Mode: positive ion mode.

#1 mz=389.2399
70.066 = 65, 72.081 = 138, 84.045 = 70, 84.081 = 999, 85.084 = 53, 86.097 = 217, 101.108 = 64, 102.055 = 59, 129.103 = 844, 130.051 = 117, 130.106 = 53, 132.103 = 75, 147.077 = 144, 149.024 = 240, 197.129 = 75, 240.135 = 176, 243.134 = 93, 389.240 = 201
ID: Likely formula C17H32N4O6 ([M+H]+, ion C17H33N4O6+). (p = 1.00). RT 0.4 min.
Peaks:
389.240 precursor
243.134 C11H19N2O4+
240.135 C11H18N3O3+
197.129 C10H17N2O2+
149.024 C8H5O3+
147.077 C5H11N2O3+
132.103 C6H14NO2+
130.051 C5H8NO3+
129.103 C6H13N2O+
102.055 C4H8NO2+
101.108 C5H13N2+
86.097 C5H12N+
84.081 C5H10N+
84.045 C4H6NO+
72.081 C4H10N+
70.066 C4H8N+
Structure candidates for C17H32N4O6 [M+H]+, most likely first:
Lys-Glu-Ile, CCC(C)C(NC(=O)C(CCC(=O)O)NC(=O)C(N)CCCCN)C(=O)O: 0.08
Lys-Glu-Leu, CC(C)CC(NC(=O)C(CCC(=O)O)NC(=O)C(N)CCCCN)C(=O)O: 0.08
not listed: 0.84

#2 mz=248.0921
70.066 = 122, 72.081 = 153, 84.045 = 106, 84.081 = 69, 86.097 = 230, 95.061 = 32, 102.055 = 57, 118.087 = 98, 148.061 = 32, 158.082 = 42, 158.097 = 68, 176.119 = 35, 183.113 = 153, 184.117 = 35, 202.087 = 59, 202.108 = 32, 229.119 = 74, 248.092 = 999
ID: Tentative composition C13H14NO4+. RT 0.4 min.

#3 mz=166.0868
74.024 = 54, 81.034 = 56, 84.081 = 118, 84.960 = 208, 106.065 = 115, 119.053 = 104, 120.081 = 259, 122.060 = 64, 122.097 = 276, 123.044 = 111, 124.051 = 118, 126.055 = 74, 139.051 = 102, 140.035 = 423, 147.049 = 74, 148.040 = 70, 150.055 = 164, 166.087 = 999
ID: Composition C9H12NO2+; not identified further. May be an in-source fragment. (p = 0.97). RT 0.4 min.
Peaks:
166.087 precursor
150.055 C8H8NO2+ loss of CH4
126.055 C6H8NO2+ loss of C3H4
124.051 C7H8O2+•
123.044 C7H7O2+ loss of C2H5N
122.097 C8H12N+ loss of CO2
122.060 C7H8NO+ loss of C2H4O
120.081 C8H10N+ loss of CH2O2
106.065 C7H8N+ loss of C2H4O2
84.081 C5H10N+ loss of C4H2O2
81.034 C5H5O+ loss of C4H7NO
74.024 C2H4NO2+ loss of C7H8

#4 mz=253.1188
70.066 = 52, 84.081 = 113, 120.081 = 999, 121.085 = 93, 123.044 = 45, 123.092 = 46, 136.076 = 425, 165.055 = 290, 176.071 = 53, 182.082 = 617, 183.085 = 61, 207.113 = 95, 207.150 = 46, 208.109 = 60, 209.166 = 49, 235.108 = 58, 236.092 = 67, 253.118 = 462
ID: Tentatively H-Beta-Ala-Tyr-OH, NCCC(=O)NC(Cc1ccc(O)cc1)C(=O)O or a related isomer (C12H16N2O4, [M+H]+). Class: Carboxylic acids and derivatives. (p = 0.51). RT 0.5 min.
Peaks:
253.118 precursor
236.092 C12H14NO4+ loss of NH3
235.108 C12H15N2O3+ loss of H2O
207.113 C11H15N2O2+ loss of CH2O2
182.082 C9H12NO3+ loss of C3H5NO
176.071 C10H10NO2+ loss of C2H7NO2
165.055 C9H9O3+ loss of C3H8N2O
136.076 C8H10NO+
123.092 C7H11N2+
123.044 C7H7O2+
120.081 C8H10N+
84.081 C5H10N+
70.066 C4H8N+
Structure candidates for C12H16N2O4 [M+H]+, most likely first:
CC(N)C(=O)NC(Cc1ccc(O)cc1)C(=O)O: 0.30
CNCC(=O)NC(Cc1ccc(O)cc1)C(=O)O: 0.08
H-Beta-Ala-Tyr-OH, NCCC(=O)NC(Cc1ccc(O)cc1)C(=O)O: 0.05
not listed: 0.57

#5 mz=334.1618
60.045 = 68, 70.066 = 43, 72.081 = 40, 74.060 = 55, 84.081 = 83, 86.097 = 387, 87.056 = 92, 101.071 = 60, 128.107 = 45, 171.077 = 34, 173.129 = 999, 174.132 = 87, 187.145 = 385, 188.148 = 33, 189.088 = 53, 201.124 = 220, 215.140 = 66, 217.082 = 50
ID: Likely formula C13H23N3O7 ([M+H]+, ion C13H24N3O7+). Class: Polypeptides. (p = 0.98). RT 0.5 min.
Peaks:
217.082 C8H13N2O5+
215.140 C10H19N2O3+
201.124 C9H17N2O3+
189.088 C7H13N2O4+
187.145 C9H19N2O2+
173.129 C8H17N2O2+
128.107 C7H14NO+
101.071 C4H9N2O+
87.056 C3H7N2O+
86.097 C5H12N+
84.081 C5H10N+
74.060 C3H8NO+
70.066 C4H8N+
60.045 C2H6NO+
Structure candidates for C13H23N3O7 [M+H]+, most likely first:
Ser-Leu-Asp, CC(C)CC(NC(=O)C(N)CO)C(=O)NC(CC(=O)O)C(=O)O: 0.11
Ser-Ile-Asp, CCC(C)C(NC(=O)C(N)CO)C(=O)NC(CC(=O)O)C(=O)O: 0.03
not listed: 0.86

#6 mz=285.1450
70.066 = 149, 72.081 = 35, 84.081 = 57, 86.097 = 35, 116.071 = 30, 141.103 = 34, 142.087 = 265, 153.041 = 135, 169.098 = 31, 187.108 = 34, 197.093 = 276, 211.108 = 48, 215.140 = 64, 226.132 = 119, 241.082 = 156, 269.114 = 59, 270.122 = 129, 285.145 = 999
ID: Likely Palythene, CC=CN=C1CC(O)(CO)CC(NCC(=O)O)=C1OC (C13H20N2O5, [M+H]+). Class: Carboxylic acids and derivatives. (p = 0.72). RT 0.5 min.
Peaks:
285.145 precursor
270.122 C12H18N2O5+•
269.114 C12H17N2O5+ loss of CH4
241.082 C10H13N2O5+ loss of C3H8
226.132 C11H18N2O3+•
215.140 C10H19N2O3+ loss of C3H2O2
211.108 C10H15N2O3+ loss of C3H6O2
197.093 C9H13N2O3+ loss of C4H8O2
187.108 C8H15N2O3+ loss of C5H6O2
169.098 C8H13N2O2+
142.087 C7H12NO2+
141.103 C7H13N2O+
116.071 C5H10NO2+
86.097 C5H12N+
84.081 C5H10N+
72.081 C4H10N+
70.066 C4H8N+
Structure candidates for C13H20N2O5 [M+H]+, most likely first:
Palythene, CC=CN=C1CC(O)(CO)CC(NCC(=O)O)=C1OC: 0.72
COC1=C(NCC(=O)O)CCCCCC1=NCC(=O)O: 0.04
not listed: 0.24

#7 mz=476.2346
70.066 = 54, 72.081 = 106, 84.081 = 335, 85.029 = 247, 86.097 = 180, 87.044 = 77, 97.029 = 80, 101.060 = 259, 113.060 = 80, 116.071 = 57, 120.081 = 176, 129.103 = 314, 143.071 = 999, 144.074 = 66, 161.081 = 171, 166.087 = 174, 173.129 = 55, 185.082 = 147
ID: Tentative composition C18H38NO13+. (p = 0.81). RT 0.5 min.
Peaks:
185.082 C9H13O4+
166.087 C9H12NO2+
161.081 C7H13O4+
143.071 C7H11O3+
113.060 C6H9O2+
101.060 C5H9O2+
97.029 C5H5O2+
87.044 C4H7O2+
85.029 C4H5O2+

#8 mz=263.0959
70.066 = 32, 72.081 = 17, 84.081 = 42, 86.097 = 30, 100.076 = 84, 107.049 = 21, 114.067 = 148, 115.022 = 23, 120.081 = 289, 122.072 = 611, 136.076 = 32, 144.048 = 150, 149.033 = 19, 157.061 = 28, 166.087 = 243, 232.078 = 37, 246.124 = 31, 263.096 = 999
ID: By mass alone: 136.076 C8H10NO+, 122.072 C6H8N3+, 120.081 C8H10N+, 84.081 C5H10N+, 70.066 C4H8N+. No confident formula. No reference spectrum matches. RT 0.5 min.

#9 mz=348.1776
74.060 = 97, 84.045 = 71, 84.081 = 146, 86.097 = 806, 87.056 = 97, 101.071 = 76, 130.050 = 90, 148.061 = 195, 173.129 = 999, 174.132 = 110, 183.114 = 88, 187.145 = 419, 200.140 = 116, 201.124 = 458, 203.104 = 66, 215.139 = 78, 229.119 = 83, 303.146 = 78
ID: Likely formula C14H25N3O7 ([M+H]+, ion C14H26N3O7+). Class: Polypeptides. (p = 0.97). RT 0.5 min.
Peaks:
229.119 C10H17N2O4+
215.139 C10H19N2O3+
203.104 C8H15N2O4+
201.124 C9H17N2O3+
200.140 C9H18N3O2+
187.145 C9H19N2O2+
183.114 C9H15N2O2+
173.129 C8H17N2O2+
148.061 C5H10NO4+
130.050 C5H8NO3+
101.071 C4H9N2O+
87.056 C3H7N2O+
86.097 C5H12N+
84.081 C5H10N+
84.045 C4H6NO+
74.060 C3H8NO+
Structure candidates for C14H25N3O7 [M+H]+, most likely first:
Leu-Ser-Glu, CC(C)CC(N)C(=O)NC(CO)C(=O)NC(CCC(=O)O)C(=O)O: 0.17
not listed: 0.83

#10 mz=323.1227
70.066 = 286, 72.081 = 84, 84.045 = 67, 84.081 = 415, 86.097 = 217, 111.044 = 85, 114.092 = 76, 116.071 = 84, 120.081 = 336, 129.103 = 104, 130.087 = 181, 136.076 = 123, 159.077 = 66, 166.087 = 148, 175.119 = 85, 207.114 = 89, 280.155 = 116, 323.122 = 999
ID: By mass alone: 159.077 C6H11N2O3+, 136.076 C8H10NO+, 130.087 C6H12NO2+, 129.103 C6H13N2O+, 120.081 C8H10N+, 116.071 C5H10NO2+, 114.092 C6H12NO+, 111.044 C6H7O2+, 86.097 C5H12N+, 84.081 C5H10N+, 84.045 C4H6NO+, 72.081 C4H10N+, 70.066 C4H8N+. No confident formula. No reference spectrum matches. RT 0.5 min.

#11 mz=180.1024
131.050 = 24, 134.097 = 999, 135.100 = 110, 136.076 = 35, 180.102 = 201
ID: [M+H]+ of C10H13NO2; best candidate, uncertain: N-Methylphenylalanine, CNC(Cc1ccccc1)C(=O)O. Class: Carboxylic acids and derivatives. (p = 0.65). RT 0.5 min.
Peaks:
180.102 precursor
134.097 C9H12N+ loss of CH2O2
Structure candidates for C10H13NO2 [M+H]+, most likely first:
N-Methylphenylalanine, CNC(Cc1ccccc1)C(=O)O: 0.65
not listed: 0.35

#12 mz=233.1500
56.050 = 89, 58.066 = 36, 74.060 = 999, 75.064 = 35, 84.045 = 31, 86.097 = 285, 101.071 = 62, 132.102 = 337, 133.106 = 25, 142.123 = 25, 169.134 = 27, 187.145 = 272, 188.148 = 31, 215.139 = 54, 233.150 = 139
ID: Likely formula C10H20N2O4 ([M+H]+, ion C10H21N2O4+). Class: Carboxylic acids and derivatives. (p = 0.99). RT 0.5 min.
Peaks:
233.150 precursor
215.139 C10H19N2O3+ loss of H2O
187.145 C9H19N2O2+ loss of CH2O2
132.102 C6H14NO2+
101.071 C4H9N2O+
86.097 C5H12N+
74.060 C3H8NO+
56.050 C3H6N+
Structure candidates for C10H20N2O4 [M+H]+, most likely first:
Threonylleucine, CC(C)CC(NC(=O)C(N)C(C)O)C(=O)O: 0.30
Thr-Ile, CCC(C)C(NC(=O)C(N)C(C)O)C(=O)O: 0.10
not listed: 0.60

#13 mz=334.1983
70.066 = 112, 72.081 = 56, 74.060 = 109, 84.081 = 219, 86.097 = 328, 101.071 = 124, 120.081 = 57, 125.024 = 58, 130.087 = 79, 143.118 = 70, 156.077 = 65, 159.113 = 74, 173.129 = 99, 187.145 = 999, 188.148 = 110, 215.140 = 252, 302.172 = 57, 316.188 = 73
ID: Tentatively Leu-Thr-Thr, CC(C)CC(N)C(=O)NC(C(=O)NC(C(=O)O)C(C)O)C(C)O or a related isomer (C14H27N3O6, [M+H]+). (p = 0.51). RT 0.5 min.
Peaks:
316.188 C14H26N3O5+ loss of H2O
302.172 C13H24N3O5+ loss of CH4O
215.140 C10H19N2O3+
187.145 C9H19N2O2+
173.129 C8H17N2O2+
159.113 C7H15N2O2+
156.077 C6H10N3O2+
143.118 C7H15N2O+
130.087 C6H12NO2+
125.024 C6H5O3+
120.081 C8H10N+
101.071 C4H9N2O+
86.097 C5H12N+
84.081 C5H10N+
74.060 C3H8NO+
72.081 C4H10N+
70.066 C4H8N+
Structure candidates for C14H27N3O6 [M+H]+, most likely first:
Leu-Thr-Thr, CC(C)CC(N)C(=O)NC(C(=O)NC(C(=O)O)C(C)O)C(C)O: 0.28
Ile-Thr-Thr, CCC(C)C(N)C(=O)NC(C(=O)NC(C(=O)O)C(C)O)C(C)O: 0.08
not listed: 0.64

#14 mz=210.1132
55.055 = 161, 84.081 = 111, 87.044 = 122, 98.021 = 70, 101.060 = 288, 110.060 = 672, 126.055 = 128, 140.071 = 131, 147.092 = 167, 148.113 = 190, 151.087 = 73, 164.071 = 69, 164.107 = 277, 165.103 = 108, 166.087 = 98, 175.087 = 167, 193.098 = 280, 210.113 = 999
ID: Composition C11H16NO3+; not identified further. This scan alone may not settle the call. (p = 0.97). RT 0.6 min.
Peaks:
210.113 precursor
166.087 C9H12NO2+ loss of C2H4O
164.107 C10H14NO+ loss of CH2O2
164.071 C9H10NO2+ loss of C2H6O
148.113 C10H14N+ loss of CH2O3
140.071 C7H10NO2+ loss of C4H6O
126.055 C6H8NO2+ loss of C5H8O
110.060 C6H8NO+
101.060 C5H9O2+
87.044 C4H7O2+
84.081 C5H10N+
55.055 C4H7+
Structure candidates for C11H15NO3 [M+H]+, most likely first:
p-Lactophenetide, CCOc1ccc(NC(=O)C(C)O)cc1: 0.18
not listed: 0.82

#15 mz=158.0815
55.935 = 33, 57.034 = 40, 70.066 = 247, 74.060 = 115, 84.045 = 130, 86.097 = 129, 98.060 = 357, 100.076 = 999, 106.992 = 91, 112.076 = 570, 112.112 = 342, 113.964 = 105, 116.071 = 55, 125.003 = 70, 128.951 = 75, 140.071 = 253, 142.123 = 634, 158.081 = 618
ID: Likely formula C7H11NO3 ([M+H]+, ion C7H12NO3+). (p = 0.86). RT 0.6 min.
Peaks:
158.081 precursor
140.071 C7H10NO2+ loss of H2O
116.071 C5H10NO2+ loss of C2H2O
112.076 C6H10NO+ loss of CH2O2
100.076 C5H10NO+ loss of C2H2O2
98.060 C5H8NO+ loss of C2H4O2
86.097 C5H12N+ loss of C2O3
84.045 C4H6NO+ loss of C3H6O2
74.060 C3H8NO+ loss of C4H4O2
70.066 C4H8N+ loss of C3H4O3
57.034 C3H5O+
Structure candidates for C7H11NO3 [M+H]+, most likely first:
N-acetylproline, CC(=O)N1CCCC1C(=O)O: 0.19
not listed: 0.81

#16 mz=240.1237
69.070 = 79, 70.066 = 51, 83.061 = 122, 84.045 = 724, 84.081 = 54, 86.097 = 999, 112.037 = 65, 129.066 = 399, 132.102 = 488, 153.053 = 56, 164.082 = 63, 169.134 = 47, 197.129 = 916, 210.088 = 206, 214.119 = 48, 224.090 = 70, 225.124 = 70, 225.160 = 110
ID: Tentative composition C12H18NO4+. (p = 0.53). RT 0.6 min.
Peaks:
132.102 C6H14NO2+
86.097 C5H12N+
84.081 C5H10N+
84.045 C4H6NO+
70.066 C4H8N+
69.070 C5H9+

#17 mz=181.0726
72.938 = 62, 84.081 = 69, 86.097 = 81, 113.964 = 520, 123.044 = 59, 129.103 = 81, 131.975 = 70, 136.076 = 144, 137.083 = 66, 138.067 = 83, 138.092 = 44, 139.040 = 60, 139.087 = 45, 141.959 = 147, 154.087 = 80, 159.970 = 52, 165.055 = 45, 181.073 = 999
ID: Composition C7H9N4O2+; not identified further. RT 0.7 min.

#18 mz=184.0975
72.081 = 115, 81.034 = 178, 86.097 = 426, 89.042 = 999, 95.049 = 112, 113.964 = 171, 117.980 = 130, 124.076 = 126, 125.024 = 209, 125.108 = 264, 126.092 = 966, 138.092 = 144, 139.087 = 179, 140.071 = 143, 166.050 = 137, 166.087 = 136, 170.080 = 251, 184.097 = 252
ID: Composition C9H14NO3+; not identified further. This scan alone may not settle the call. (p = 0.96). RT 0.7 min.
Peaks:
184.097 precursor
166.087 C9H12NO2+ loss of H2O
140.071 C7H10NO2+ loss of C2H4O
138.092 C8H12NO+ loss of CH2O2
126.092 C7H12NO+ loss of C2H2O2
125.024 C6H5O3+ loss of C3H9N
124.076 C7H10NO+ loss of C2H4O2
95.049 C6H7O+ loss of C3H7NO2
86.097 C5H12N+ loss of C4H2O3
81.034 C5H5O+
72.081 C4H10N+

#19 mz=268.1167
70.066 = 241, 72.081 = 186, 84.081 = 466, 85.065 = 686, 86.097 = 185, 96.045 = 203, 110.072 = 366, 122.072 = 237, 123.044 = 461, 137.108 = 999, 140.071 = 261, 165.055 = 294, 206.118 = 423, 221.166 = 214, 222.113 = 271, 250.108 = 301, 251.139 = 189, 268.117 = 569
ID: By mass alone: 140.071 C7H10NO2+, 137.108 C8H13N2+, 123.044 C7H7O2+, 122.072 C6H8N3+, 110.072 C5H8N3+, 96.045 C5H6NO+, 86.097 C5H12N+, 85.065 C5H9O+, 84.081 C5H10N+, 72.081 C4H10N+, 70.066 C4H8N+. No confident formula. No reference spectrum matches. RT 0.7 min.

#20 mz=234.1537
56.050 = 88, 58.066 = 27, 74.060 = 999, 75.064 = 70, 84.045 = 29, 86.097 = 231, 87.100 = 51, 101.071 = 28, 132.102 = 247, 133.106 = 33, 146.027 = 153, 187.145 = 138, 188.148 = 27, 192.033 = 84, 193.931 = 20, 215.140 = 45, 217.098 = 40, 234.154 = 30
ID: Tentatively Ile-Thr, CCC(C)C(N)C(=O)NC(C(=O)O)C(C)O or a related isomer (C10H20N2O4, [M+H]+). Class: Carboxylic acids and derivatives. The selected precursor is its M+1 isotope peak. (p = 0.50). RT 0.7 min.

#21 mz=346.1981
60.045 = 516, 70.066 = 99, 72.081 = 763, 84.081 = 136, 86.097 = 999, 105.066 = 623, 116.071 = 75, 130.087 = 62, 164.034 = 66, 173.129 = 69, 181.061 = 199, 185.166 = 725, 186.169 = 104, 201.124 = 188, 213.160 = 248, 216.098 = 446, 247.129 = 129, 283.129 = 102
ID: Likely formula C15H27N3O6 ([M+H]+, ion C15H28N3O6+). (p = 0.98). RT 0.7 min.
Peaks:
283.129 C13H19N2O5+ loss of C2H9NO
247.129 C10H19N2O5+ loss of C5H9NO
216.098 C8H14N3O4+
213.160 C11H21N2O2+
201.124 C9H17N2O3+
185.166 C10H21N2O+
181.061 C8H9N2O3+
173.129 C8H17N2O2+
164.034 C8H6NO3+
130.087 C6H12NO2+
116.071 C5H10NO2+
105.066 C3H9N2O2+
86.097 C5H12N+
84.081 C5H10N+
72.081 C4H10N+
70.066 C4H8N+
60.045 C2H6NO+
Structure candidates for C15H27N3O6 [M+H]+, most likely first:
Val-Leu-Asp, CC(C)CC(NC(=O)C(N)C(C)C)C(=O)NC(CC(=O)O)C(=O)O: 0.11
Val-Ile-Asp, CCC(C)C(NC(=O)C(N)C(C)C)C(=O)NC(CC(=O)O)C(=O)O: 0.05
Leu-Val-Asp, CC(C)CC(N)C(=O)NC(C(=O)NC(CC(=O)O)C(=O)O)C(C)C: 0.03
not listed: 0.81

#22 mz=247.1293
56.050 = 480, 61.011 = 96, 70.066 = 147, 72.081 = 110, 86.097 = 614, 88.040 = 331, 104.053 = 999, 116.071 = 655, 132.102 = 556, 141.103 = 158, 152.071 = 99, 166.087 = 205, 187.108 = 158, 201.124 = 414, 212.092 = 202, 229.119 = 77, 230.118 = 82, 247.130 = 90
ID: Composition C10H19N2O5+; not identified further. (p = 1.00). RT 0.7 min.
Peaks:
247.130 precursor
229.119 C10H17N2O4+ loss of H2O
212.092 C10H14NO4+ loss of H2O + NH3
201.124 C9H17N2O3+ loss of CH2O2
187.108 C8H15N2O3+ loss of C2H4O2
166.087 C9H12NO2+ loss of CH7NO3
152.071 C8H10NO2+ loss of C2H9NO3
141.103 C7H13N2O+
132.102 C6H14NO2+
116.071 C5H10NO2+
88.040 C3H6NO2+
86.097 C5H12N+
72.081 C4H10N+
70.066 C4H8N+
56.050 C3H6N+

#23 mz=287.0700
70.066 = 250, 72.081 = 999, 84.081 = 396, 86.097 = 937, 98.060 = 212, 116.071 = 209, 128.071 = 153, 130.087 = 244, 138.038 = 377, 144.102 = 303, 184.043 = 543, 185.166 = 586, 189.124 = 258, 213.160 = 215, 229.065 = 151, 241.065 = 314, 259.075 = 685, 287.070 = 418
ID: Tentative composition C11H15N2O5S+. (p = 0.74). RT 0.7 min.
Peaks:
287.070 precursor
259.075 C10H15N2O4S+ loss of CO
241.065 C10H13N2O3S+ loss of CH2O2
229.065 C9H13N2O3S+ loss of C2H2O2
184.043 C8H10NO2S+
138.038 C7H8NS+
130.087 C6H12NO2+
128.071 C6H10NO2+
116.071 C5H10NO2+
98.060 C5H8NO+
86.097 C5H12N+
84.081 C5H10N+
72.081 C4H10N+
70.066 C4H8N+

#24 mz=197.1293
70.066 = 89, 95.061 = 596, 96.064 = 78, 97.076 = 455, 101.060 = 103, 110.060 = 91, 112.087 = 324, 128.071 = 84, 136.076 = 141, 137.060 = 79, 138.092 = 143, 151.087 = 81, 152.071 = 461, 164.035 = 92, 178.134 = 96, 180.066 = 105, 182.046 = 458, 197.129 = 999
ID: Likely formula C10H13NO2 ([M+NH4]+, ion C10H17N2O2+). (p = 0.72). RT 0.7 min.
Peaks:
197.129 precursor
152.071 C8H10NO2+ loss of C2H7N
151.087 C8H11N2O+ loss of C2H6O
138.092 C8H12NO+ loss of C2H5NO
137.060 C8H9O2+ loss of C2H8N2
136.076 C8H10NO+ loss of C2H7NO
128.071 C6H10NO2+ loss of C4H7N
110.060 C6H8NO+ loss of C4H9NO
101.060 C5H9O2+ loss of C5H8N2
97.076 C5H9N2+
95.061 C5H7N2+
70.066 C4H8N+
Structure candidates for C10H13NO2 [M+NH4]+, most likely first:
Salsolinol, CC1NCCc2cc(O)c(O)cc21: 0.18
3,4-Methylenedioxyamphetamine (MDA), CC(N)Cc1ccc2c(c1)OCO2: 0.04
not listed: 0.78

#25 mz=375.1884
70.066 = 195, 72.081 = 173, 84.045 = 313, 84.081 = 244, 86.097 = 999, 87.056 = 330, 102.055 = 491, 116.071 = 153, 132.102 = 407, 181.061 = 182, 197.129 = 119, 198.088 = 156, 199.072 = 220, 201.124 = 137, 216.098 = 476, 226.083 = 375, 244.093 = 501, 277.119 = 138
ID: Tentatively Asn-Glu-Ile, CCC(C)C(NC(=O)C(CCC(=O)O)NC(=O)C(N)CC(N)=O)C(=O)O or a related isomer (C15H26N4O7, [M+H]+). Class: Polypeptides. (p = 0.52). RT 0.8 min.
Peaks:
277.119 C14H17N2O4+ loss of CH10N2O3
244.093 C9H14N3O5+
226.083 C9H12N3O4+
216.098 C8H14N3O4+
201.124 C9H17N2O3+
199.072 C8H11N2O4+
198.088 C8H12N3O3+
197.129 C10H17N2O2+
181.061 C8H9N2O3+
132.102 C6H14NO2+
116.071 C5H10NO2+
102.055 C4H8NO2+
87.056 C3H7N2O+
86.097 C5H12N+
84.081 C5H10N+
84.045 C4H6NO+
72.081 C4H10N+
70.066 C4H8N+
Structure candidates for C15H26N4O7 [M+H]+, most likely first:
Asn-Glu-Ile, CCC(C)C(NC(=O)C(CCC(=O)O)NC(=O)C(N)CC(N)=O)C(=O)O: 0.34
Asn-Glu-Leu, CC(C)CC(NC(=O)C(CCC(=O)O)NC(=O)C(N)CC(N)=O)C(=O)O: 0.03
not listed: 0.63

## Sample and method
Organism or sample type: Homo sapiens
MS platform: Q Exactive
Material form: lyophilized
Material: feces
Method: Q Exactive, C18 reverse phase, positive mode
Treatment: omnivore diet
Extract: methanol-water (1:1)
Data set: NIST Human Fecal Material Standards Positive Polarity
